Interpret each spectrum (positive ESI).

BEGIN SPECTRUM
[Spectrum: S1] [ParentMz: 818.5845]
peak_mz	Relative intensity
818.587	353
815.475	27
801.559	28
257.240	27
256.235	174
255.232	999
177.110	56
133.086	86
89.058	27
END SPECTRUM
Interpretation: Tentatively CCCCCCCCCCCCCC(=O)OCCOCCOCCOCCOCCOCCOCCOCCOCCOCCOCCOCCOCCO or a related isomer (C40H80O15, [M+NH4]+). A better scan would help confirm this. It comes off at 6.9 min.
Peak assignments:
  818.587 C40H84NO15+ (precursor)
  255.232 C16H31O2+
  133.086 C6H13O3+
Chance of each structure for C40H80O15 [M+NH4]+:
  CCCCCCCCCCCCCC(=O)OCCOCCOCCOCCOCCOCCOCCOCCOCCOCCOCCOCCOCCO: 0.64
  something else: 0.36

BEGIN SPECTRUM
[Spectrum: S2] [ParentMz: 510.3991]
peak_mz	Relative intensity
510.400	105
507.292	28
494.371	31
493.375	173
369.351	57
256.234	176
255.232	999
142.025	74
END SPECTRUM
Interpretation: Tentatively CCCCCCCCCCCCCC(=O)OCCOCCOCCOCCOCCOCCO or a related isomer (C26H52O8, [M+NH4]+). Likely class: Fatty Acyls. It comes off at 7.0 min.
Peak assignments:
  510.400 C26H56NO8+ (precursor)
  493.375 C26H53O8+ loss of NH3
  255.232 C16H31O2+
Chance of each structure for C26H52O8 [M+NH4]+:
  CCCCCCCCCCCCCC(=O)OCCOCCOCCOCCOCCOCCO: 0.60
  something else: 0.40

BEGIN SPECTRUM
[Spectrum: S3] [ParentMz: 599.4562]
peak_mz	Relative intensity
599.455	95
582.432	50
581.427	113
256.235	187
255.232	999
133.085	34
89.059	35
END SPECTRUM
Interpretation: Best ion formula, uncertain: C31H65O10+. What was isolated is the M+2 isotope of that ion. It comes off at 6.9 min.

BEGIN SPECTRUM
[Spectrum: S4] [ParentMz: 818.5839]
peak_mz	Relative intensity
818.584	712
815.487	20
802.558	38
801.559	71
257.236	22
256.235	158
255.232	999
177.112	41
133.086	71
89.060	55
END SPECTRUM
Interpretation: Likely CCCCCCCCCCCCCC(=O)OCCOCCOCCOCCOCCOCCOCCOCCOCCOCCOCCOCCOCCO or a close isomer (C40H80O15, [M+NH4]+). Likely class: Fatty Acyls. It comes off at 6.8 min.
Peak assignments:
  818.584 C40H84NO15+ (precursor)
  255.232 C16H31O2+
  133.086 C6H13O3+
  89.060 C4H9O2+
Chance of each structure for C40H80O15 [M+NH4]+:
  CCCCCCCCCCCCCC(=O)OCCOCCOCCOCCOCCOCCOCCOCCOCCOCCOCCOCCOCCO: 0.78
  something else: 0.22

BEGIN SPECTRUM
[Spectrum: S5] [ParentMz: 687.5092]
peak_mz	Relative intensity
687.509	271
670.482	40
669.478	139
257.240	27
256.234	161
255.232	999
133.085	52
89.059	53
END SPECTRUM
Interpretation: Best ion formula, uncertain: C35H73O12+. What was isolated is the M+2 isotope of that ion. It comes off at 6.9 min.

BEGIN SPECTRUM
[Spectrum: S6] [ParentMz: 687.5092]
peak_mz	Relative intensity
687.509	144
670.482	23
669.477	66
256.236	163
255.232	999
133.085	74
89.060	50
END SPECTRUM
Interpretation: Best ion formula, uncertain: C35H73O12+. Likely class: Organooxygen compounds. What was isolated is the M+2 isotope of that ion. It comes off at 6.9 min.

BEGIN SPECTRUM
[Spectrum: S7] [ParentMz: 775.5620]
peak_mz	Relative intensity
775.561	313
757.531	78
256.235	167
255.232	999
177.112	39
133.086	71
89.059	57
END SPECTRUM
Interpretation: Best ion formula, uncertain: C39H81O14+. What was isolated is the M+2 isotope of that ion. It comes off at 6.8 min.

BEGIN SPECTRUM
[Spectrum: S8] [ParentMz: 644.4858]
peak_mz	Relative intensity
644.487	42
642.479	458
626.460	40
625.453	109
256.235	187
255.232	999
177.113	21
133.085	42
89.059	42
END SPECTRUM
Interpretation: Best ion formula, uncertain: C34H71KNO7+. Another ion of the same compound would help confirm this. It comes off at 6.9 min.
Peak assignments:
  644.487 C34H71KNO7+ (precursor)
  255.232 C16H31O2+

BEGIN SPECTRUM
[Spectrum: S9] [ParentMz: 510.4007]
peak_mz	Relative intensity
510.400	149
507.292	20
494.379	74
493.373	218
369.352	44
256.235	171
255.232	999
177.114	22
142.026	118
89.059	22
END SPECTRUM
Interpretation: Tentatively CCCCCCCCCCCCCC(=O)OCCOCCOCCOCCOCCOCCO or a related isomer (C26H52O8, [M+NH4]+). Likely class: Fatty Acyls. It comes off at 6.9 min.
Peak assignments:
  510.400 C26H56NO8+ (precursor)
  493.373 C26H53O8+ loss of NH3
  255.232 C16H31O2+
  142.026 C6H6O4+•
Chance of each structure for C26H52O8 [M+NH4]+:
  CCCCCCCCCCCCCC(=O)OCCOCCOCCOCCOCCOCCO: 0.60
  something else: 0.40

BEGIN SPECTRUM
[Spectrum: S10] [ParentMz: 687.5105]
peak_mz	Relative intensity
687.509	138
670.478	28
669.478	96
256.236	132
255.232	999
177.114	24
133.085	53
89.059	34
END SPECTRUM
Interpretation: Best ion formula, uncertain: C35H73O12+. What was isolated is the M+2 isotope of that ion. It comes off at 6.9 min.

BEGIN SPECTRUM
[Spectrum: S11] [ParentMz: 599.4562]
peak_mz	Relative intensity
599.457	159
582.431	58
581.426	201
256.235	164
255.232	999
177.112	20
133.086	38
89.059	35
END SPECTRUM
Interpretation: Best ion formula, uncertain: C31H65O10+. What was isolated is the M+2 isotope of that ion. It comes off at 6.9 min.

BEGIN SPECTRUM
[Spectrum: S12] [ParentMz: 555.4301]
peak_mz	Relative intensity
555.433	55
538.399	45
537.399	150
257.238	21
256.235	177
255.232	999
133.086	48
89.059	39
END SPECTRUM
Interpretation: Best ion formula, uncertain: C29H61O9+. What was isolated is the M+2 isotope of that ion. It comes off at 6.9 min.

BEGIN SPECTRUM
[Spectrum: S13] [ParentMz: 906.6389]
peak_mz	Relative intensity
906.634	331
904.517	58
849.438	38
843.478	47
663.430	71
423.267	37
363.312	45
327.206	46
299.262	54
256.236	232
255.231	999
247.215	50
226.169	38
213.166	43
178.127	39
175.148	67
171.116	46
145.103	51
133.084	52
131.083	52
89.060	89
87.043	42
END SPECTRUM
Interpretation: Likely CCCCCCCCCCCCCC(=O)OCCOCCOCCOCCOCCOCCOCCOCCOCCOCCOCCOCCOCCOCCOCCO or a close isomer (C44H88O17, [M+NH4]+). Likely class: Fatty Acyls. A better scan would help confirm this. It comes off at 6.8 min.
Peak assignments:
  906.634 C44H92NO17+ (precursor)
  255.231 C16H31O2+
  175.148 C13H19+
  171.116 C13H15+
  89.060 C4H9O2+
Chance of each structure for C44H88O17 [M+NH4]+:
  CCCCCCCCCCCCCC(=O)OCCOCCOCCOCCOCCOCCOCCOCCOCCOCCOCCOCCOCCOCCOCCO: 0.73
  something else: 0.27

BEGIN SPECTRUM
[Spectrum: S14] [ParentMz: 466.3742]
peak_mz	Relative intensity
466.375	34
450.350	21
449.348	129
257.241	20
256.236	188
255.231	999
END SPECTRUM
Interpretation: Tentatively CCCCCCCCCCCCCC(=O)OCCOCCOCCOCCOCCO or a related isomer (C24H48O7, [M+NH4]+). It comes off at 7.0 min.
Peak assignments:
  466.375 C24H52NO7+ (precursor)
  449.348 C24H49O7+ loss of NH3
  255.231 C16H31O2+
Chance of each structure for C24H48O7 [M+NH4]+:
  CCCCCCCCCCCCCC(=O)OCCOCCOCCOCCOCCO: 0.67
  something else: 0.33

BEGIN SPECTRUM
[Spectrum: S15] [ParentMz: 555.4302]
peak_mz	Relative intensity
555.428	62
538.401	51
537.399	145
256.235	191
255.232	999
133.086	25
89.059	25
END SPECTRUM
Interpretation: Best ion formula, uncertain: C29H61O9+. What was isolated is the M+2 isotope of that ion. It comes off at 6.9 min.

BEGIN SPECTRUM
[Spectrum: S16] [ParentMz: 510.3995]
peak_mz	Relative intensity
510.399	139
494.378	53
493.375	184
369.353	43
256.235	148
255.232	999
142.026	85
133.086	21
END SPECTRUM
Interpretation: Tentatively CCCCCCCCCCCCCC(=O)OCCOCCOCCOCCOCCOCCO or a related isomer (C26H52O8, [M+NH4]+). Likely class: Fatty Acyls. It comes off at 7.0 min.
Peak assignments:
  510.399 C26H56NO8+ (precursor)
  255.232 C16H31O2+
Chance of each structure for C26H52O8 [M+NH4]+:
  CCCCCCCCCCCCCC(=O)OCCOCCOCCOCCOCCOCCO: 0.60
  something else: 0.40

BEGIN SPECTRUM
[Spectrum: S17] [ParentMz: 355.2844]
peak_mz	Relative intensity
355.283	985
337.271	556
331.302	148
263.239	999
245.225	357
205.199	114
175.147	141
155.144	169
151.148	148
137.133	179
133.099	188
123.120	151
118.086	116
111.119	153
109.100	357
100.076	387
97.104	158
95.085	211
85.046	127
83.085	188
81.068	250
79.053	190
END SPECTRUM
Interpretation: The ion is C21H39O4+. It comes off at 6.9 min.

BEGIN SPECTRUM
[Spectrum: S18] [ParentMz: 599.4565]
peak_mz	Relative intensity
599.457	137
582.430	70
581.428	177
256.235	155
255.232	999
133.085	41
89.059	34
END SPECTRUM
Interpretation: Best ion formula, uncertain: C31H65O10+. What was isolated is the M+2 isotope of that ion. It comes off at 6.9 min.

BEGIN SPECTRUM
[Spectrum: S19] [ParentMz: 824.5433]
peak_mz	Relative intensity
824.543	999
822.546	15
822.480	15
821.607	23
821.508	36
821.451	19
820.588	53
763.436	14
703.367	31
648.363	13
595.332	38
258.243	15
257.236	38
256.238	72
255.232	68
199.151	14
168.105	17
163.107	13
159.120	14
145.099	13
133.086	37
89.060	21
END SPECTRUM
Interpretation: Small ions: 163.107 C6H15N2O3+, 133.086 C6H13O3+, 89.060 C4H9O2+. Commonly read as 133.086 (polyethylene glycol unit), 89.060 (polyethylene glycol unit), though other structures fit. It comes off at 6.8 min.

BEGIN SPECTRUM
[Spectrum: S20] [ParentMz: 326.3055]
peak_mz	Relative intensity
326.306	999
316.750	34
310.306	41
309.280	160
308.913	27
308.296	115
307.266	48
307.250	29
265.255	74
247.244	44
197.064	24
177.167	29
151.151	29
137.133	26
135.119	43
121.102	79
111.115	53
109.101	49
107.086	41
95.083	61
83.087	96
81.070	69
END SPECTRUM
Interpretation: The ion is C20H40NO2+. It comes off at 6.9 min.

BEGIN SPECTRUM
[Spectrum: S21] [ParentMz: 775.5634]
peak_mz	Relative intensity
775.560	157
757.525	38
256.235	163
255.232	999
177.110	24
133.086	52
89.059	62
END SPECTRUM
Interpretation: Best ion formula, uncertain: C39H81O14+. What was isolated is the M+2 isotope of that ion. It comes off at 6.9 min.

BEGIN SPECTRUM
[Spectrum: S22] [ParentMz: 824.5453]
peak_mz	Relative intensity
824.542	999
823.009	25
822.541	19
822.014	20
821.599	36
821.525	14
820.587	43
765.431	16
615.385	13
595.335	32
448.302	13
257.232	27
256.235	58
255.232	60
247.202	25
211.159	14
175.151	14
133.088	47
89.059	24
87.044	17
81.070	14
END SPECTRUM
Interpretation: Small ions: 89.059 C4H9O2+, 87.044 C4H7O2+, 81.070 C6H9+. Commonly read as 89.059 (polyethylene glycol unit), though other structures fit. It comes off at 6.8 min.

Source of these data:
Organism or sample type: Homo sapiens
Acquired on: maXis impact HD
Material: stool (fecal swab)
Method: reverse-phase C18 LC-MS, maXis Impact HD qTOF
Extract: 90% ethanol-water
Data set: American Gut Phase 1 - Metabolomics
Tags: human, stool, fecal, metabolome
MassIVE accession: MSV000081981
